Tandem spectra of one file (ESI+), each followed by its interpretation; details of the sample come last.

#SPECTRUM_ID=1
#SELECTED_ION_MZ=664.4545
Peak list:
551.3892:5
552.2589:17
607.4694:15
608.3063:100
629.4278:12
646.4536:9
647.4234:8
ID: Tentative composition C42H64O4P+. The selected precursor is its M+1 isotope peak. RT 1921 s.

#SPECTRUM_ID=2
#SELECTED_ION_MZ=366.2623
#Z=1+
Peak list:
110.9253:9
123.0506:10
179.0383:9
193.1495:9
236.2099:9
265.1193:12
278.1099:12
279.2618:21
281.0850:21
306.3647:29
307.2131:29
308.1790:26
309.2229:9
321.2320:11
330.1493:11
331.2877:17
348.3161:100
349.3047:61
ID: Tentative composition C21H36NO4+. Some main peaks are unassigned, so the spectrum may be mixed. RT 1930 s.

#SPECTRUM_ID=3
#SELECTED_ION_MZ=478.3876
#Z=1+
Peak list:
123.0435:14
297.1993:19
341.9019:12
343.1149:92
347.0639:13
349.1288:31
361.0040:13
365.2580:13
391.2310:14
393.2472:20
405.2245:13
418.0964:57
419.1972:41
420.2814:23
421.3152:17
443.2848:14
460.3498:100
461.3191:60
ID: Tentative composition C29H52NO4+. A better scan would help confirm this. Some main peaks are unassigned, so the spectrum may be mixed. RT 1915 s.

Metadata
Acquired on: LTQ Velos ETD
Sample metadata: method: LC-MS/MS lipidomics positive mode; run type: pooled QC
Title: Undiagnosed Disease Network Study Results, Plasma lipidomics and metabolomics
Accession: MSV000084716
